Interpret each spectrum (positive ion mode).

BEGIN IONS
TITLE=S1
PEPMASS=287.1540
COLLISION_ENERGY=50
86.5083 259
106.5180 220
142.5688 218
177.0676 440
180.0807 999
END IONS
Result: Ion formula probably C20H19N2+. A better scan would help confirm this. Much of the strong signal is not assigned to this ion. It comes off at 1.2 min.

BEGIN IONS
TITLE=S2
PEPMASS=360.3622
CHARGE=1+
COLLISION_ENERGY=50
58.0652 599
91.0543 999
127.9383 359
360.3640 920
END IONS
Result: Likely Cetalkonium, CCCCCCCCCCCCCCCC[N+](C)(C)Cc1ccccc1 or a close isomer (C25H46N, [M]+). Class: Benzene and substituted derivatives. It comes off at 1.2 min.
Peak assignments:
  58.0652 = C3H8N+
  91.0543 = C7H7+
  360.3640 = C25H46N+ (precursor)
Candidates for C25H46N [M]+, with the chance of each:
  76% Cetalkonium, CCCCCCCCCCCCCCCC[N+](C)(C)Cc1ccccc1
  24% none of these

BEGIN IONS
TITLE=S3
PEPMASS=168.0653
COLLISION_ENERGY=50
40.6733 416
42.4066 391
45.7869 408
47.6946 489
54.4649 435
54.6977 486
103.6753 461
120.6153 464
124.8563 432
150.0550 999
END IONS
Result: Ion formula C8H10NO3+; adduct and structure open. A better scan would help confirm this. Much of the strong signal is not assigned to this ion. The spectrum may be mixed. It comes off at 1.2 min.

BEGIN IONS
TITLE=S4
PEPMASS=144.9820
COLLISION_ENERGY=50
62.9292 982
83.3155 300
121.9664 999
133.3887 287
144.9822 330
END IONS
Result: Likely inorganic or metal-containing ion. It comes off at 1.2 min.

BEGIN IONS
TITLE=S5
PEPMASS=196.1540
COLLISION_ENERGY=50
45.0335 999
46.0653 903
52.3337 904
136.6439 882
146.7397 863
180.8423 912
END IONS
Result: Ion formula probably C8H22NO4+. Much of the strong signal is not assigned to this ion. The spectrum may be mixed. It comes off at 1.2 min.

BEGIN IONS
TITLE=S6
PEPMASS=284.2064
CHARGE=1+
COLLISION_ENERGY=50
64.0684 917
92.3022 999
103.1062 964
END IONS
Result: Ion formula probably C12H30NO6+. A better scan would help confirm this. Much of the strong signal is not assigned to this ion. The spectrum may be mixed. It comes off at 1.2 min.

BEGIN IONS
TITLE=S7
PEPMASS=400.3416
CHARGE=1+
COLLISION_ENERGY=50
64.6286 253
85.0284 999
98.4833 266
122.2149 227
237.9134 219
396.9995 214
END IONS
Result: Ion formula C23H46NO4+; adduct and structure open. Much of the strong signal is not assigned to this ion. It comes off at 1.2 min.

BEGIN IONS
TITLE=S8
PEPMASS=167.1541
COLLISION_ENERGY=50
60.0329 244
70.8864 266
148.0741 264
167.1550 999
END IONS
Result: Ion formula probably C10H19N2+. It comes off at 1.2 min.

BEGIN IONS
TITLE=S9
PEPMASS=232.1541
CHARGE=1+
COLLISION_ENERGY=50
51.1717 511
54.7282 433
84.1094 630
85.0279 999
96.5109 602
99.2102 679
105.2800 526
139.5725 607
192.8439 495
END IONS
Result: Ion formula probably C11H22NO4+. Much of the strong signal is not assigned to this ion. It comes off at 1.2 min.

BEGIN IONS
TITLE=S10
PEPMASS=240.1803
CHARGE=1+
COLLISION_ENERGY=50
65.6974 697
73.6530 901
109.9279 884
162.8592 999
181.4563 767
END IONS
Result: Ion formula C10H26NO5+; adduct and structure open. A better scan would help confirm this. Much of the strong signal is not assigned to this ion. It comes off at 1.2 min.

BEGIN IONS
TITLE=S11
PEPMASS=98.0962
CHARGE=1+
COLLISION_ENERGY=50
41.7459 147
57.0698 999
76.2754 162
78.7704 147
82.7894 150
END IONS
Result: Ion formula C6H12N+; adduct and structure open. A better scan would help confirm this. It comes off at 1.2 min.
Peak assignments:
  57.0698 = C4H9+ (loss of C2H3N)

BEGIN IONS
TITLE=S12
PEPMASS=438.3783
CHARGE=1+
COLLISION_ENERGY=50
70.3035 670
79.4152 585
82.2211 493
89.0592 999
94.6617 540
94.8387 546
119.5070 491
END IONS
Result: Ion formula C23H52NO6+; adduct and structure open. A better scan would help confirm this. Much of the strong signal is not assigned to this ion. It comes off at 1.2 min.

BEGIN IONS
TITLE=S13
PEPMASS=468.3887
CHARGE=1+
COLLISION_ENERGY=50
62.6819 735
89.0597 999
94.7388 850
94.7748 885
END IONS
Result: Ion formula probably C24H54NO7+. A better scan would help confirm this. Much of the strong signal is not assigned to this ion. It comes off at 1.2 min.

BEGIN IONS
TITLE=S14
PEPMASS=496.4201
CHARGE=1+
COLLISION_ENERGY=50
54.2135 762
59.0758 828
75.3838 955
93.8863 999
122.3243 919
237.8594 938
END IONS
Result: Ion formula probably C26H58NO7+. A better scan would help confirm this. Much of the strong signal is not assigned to this ion. It comes off at 1.2 min.

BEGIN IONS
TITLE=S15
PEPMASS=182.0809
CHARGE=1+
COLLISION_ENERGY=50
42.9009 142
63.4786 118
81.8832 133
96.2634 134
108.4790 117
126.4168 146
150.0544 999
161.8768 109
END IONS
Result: C9H12NO3+; most likely C9H11NO3 as [M+H]+. No structure assigned. It comes off at 1.2 min.
Peak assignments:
  150.0544 = C8H8NO2+ (loss of CH4O)
Candidates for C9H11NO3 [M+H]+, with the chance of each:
  7% methyl 2-amino-6-methoxybenzoate, COC(=O)c1c(N)cccc1OC
  4% methyl 2-amino-3-methoxybenzoate, COC(=O)c1cccc(OC)c1N
  89% none of these

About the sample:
Mass spectrometer: Thermo Orbitrap Exploris 240
Run type: pooled QC
This injection: chromatography: HILIC; Atlantis Premier BEH Z-HILIC (100 x 2.1mm, 1.7um); material: Red blood cells
Title: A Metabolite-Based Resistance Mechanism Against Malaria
